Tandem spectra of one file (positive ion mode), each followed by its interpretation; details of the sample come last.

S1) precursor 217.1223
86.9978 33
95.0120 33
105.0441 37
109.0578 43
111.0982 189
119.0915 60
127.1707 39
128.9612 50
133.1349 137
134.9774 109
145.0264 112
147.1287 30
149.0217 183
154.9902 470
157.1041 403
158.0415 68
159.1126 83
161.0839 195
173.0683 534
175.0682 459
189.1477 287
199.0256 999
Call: Tentative composition C14H17O2+. A better scan would help confirm this. It comes off at 446 s.

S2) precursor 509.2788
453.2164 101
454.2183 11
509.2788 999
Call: C29H43NaO4P+; most likely C29H43O4P as [M+Na]+. No structure assigned. Another ion of the same compound would help confirm this. It comes off at 398 s.
Annotated peaks: 453.2164 C25H35NaO4P+ (C4H8 lost); 509.2788 precursor

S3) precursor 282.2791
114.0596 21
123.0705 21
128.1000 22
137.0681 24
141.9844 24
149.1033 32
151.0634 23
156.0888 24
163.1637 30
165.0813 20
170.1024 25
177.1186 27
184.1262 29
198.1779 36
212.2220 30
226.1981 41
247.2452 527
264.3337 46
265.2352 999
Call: Tentative composition C18H36NO+. Some main peaks are unassigned, so the spectrum may be mixed. It comes off at 394 s.

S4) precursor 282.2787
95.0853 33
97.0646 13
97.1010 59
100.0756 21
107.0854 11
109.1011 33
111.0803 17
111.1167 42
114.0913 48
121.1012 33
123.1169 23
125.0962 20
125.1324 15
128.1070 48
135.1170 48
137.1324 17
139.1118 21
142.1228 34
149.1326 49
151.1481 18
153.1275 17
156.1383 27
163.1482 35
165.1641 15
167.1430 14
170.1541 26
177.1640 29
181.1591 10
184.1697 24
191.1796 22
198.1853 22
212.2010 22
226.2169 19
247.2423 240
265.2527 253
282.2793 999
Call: A weak lead: FA 18:1 amide, C18H35NO, [M+H]+. It comes off at 461 s.
Annotated peaks: 95.0853 C7H11+; 97.0646 C6H9O+; 97.1010 C7H13+; 100.0756 C5H10NO+; 107.0854 C8H11+; 109.1011 C8H13+; 111.0803 C7H11O+; 111.1167 C8H15+; 114.0913 C6H12NO+; 121.1012 C9H13+; 123.1169 C9H15+; 125.0962 C8H13O+; 125.1324 C9H17+; 128.1070 C7H14NO+; 135.1170 C10H15+; 137.1324 C10H17+; 139.1118 C9H15O+; 142.1228 C8H16NO+; 149.1326 C11H17+; 151.1481 C11H19+; 153.1275 C10H17O+; 156.1383 C9H18NO+; 165.1641 C12H21+; 167.1430 C11H19O+; 170.1541 C10H20NO+; 181.1591 C12H21O+; 184.1697 C11H22NO+ (C7H14 lost); 198.1853 C12H24NO+ (C6H12 lost); 212.2010 C13H26NO+ (C5H10 lost); 226.2169 C14H28NO+ (C4H8 lost); 247.2423 C18H31+ (H2O + NH3 lost); 265.2527 C18H33O+ (NH3 lost); 282.2793 precursor

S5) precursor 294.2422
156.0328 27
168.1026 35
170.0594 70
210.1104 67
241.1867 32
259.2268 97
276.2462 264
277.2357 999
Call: Tentative composition C18H32NO2+. Another ion of the same compound would help confirm this. Some main peaks are unassigned, so the spectrum may be mixed. It comes off at 458 s.

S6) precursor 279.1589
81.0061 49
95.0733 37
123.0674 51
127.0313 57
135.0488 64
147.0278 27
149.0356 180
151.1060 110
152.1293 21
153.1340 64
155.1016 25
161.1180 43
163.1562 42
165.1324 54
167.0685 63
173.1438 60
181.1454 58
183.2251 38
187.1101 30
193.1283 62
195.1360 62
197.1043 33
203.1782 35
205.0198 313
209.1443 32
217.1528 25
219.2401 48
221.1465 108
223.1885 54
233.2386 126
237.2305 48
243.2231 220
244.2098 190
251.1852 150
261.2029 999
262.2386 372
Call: The ion is C16H23O4+. A better scan would help confirm this. Some main peaks are unassigned, so the spectrum may be mixed. It comes off at 410 s.

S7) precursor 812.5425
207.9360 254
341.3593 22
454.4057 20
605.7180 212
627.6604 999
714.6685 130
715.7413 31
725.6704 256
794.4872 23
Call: Tentative composition C44H79NO10P+. A better scan would help confirm this. Some main peaks are unassigned, so the spectrum may be mixed. It comes off at 401 s.

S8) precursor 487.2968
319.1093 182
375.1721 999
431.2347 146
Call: [M+H]+ of C29H43O4P; best candidate, uncertain: CC(C)(C)c1cc2c(c(C(C)(C)C)c1)OP(=O)(O)Oc1c(cc(C(C)(C)C)cc1C(C)(C)C)C2. Likely class: Organic phosphoric acids and derivatives. It comes off at 445 s.
Structure candidates for C29H43O4P [M+H]+, most likely first: CC(C)(C)c1cc2c(c(C(C)(C)C)c1)OP(=O)(O)Oc1c(cc(C(C)(C)C)cc1C(C)(C)C)C2 (54%); CC(C)(C)c1ccc2c(C(C)(C)C)c1Cc1c(C(C)(C)C)ccc(c1C(C)(C)C)OP(=O)(O)O2 (4%); COP1(=O)Oc2c(cc(C(C)(C)C)cc2C(C)(C)C)-c2cc(C(C)(C)C)cc(C(C)(C)C)c2O1 (4%); CC(C)(C)c1cc2c(c(C(C)(C)C)c1)Cc1c(cc(C(C)(C)C)cc1C(C)(C)C)OP(=O)(O)O2 (4%); none of these (34%)
Annotated peaks: 319.1093 C17H20O4P+; 375.1721 C21H28O4P+; 431.2347 C25H36O4P+ (C4H8 lost)

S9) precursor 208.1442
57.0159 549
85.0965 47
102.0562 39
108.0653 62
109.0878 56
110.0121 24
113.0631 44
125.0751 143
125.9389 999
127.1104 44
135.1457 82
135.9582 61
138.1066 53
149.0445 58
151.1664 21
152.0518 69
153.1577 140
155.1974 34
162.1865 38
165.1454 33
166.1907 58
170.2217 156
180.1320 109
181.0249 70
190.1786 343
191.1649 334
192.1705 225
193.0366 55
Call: The ion is C11H18N3O+. A better scan would help confirm this. Some main peaks are unassigned, so the spectrum may be mixed. It comes off at 455 s.

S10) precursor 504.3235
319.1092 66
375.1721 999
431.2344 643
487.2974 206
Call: Tentative composition C29H47NO4P+. It comes off at 428 s.
Structure candidates for C29H43O4P [M+NH4]+, most likely first: CC(C)(C)c1cc2c(c(C(C)(C)C)c1)OP(=O)(O)Oc1c(cc(C(C)(C)C)cc1C(C)(C)C)C2 (47%); none of these (53%)
Annotated peaks: 319.1092 C17H20O4P+; 375.1721 C21H28O4P+; 431.2344 C25H36O4P+ (C4H11N lost); 487.2974 C29H44O4P+ (NH3 lost)

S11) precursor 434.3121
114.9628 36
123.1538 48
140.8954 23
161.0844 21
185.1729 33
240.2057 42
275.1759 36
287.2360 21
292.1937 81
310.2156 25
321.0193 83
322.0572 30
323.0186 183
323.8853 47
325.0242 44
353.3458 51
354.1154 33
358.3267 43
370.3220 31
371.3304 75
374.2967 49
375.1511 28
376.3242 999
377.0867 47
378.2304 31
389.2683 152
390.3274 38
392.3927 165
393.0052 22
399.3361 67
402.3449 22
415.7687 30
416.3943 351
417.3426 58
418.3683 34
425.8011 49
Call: Tentative composition C23H40N5O3+. A better scan would help confirm this. Some main peaks are unassigned, so the spectrum may be mixed. It comes off at 417 s.

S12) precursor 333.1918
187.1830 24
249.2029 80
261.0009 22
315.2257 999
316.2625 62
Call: The ion is C17H25N4O3+. A better scan would help confirm this. Some main peaks are unassigned, so the spectrum may be mixed. It comes off at 396 s.

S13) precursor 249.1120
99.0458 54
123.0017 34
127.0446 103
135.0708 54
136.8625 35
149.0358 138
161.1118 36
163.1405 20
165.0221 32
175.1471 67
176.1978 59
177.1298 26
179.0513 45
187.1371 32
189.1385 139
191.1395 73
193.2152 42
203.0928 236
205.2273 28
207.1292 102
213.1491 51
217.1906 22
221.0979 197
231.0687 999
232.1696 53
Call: The ion is C14H17O4+. A better scan would help confirm this. Some main peaks are unassigned, so the spectrum may be mixed. It comes off at 398 s.

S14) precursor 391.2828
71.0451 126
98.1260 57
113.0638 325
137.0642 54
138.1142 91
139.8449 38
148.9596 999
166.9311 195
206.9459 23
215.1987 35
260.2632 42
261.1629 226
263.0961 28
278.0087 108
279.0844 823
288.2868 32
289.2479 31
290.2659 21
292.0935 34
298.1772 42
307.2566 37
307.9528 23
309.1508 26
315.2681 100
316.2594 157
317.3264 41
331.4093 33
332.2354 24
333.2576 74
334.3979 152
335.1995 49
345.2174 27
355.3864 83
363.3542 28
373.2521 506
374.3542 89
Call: Tentative composition C24H39O4+. A better scan would help confirm this. Some main peaks are unassigned, so the spectrum may be mixed. It comes off at 483 s.

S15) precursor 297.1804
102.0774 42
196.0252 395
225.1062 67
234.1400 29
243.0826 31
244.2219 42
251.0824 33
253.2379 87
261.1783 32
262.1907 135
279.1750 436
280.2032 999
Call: The ion is C15H25N2O4+. A better scan would help confirm this. Some main peaks are unassigned, so the spectrum may be mixed. It comes off at 397 s.

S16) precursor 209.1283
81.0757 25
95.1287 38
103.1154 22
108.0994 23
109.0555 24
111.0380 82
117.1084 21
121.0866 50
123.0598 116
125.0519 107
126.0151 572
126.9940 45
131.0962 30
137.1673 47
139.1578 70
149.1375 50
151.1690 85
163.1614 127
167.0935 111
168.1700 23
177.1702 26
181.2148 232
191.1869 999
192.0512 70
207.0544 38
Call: Tentative composition C11H17N2O2+. Some main peaks are unassigned, so the spectrum may be mixed. It comes off at 444 s.

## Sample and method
Species: Homo sapiens
Acquired on: LTQ Orbitrap Velos
Study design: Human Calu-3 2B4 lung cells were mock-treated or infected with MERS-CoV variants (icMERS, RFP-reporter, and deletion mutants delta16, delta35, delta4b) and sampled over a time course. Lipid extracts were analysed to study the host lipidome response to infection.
Treatment: MERS-CoV delta16 mutant infection
Material: Calu-3 2B4 cells
Method: lipidomics, positive mode
Time: 18 hours
Project: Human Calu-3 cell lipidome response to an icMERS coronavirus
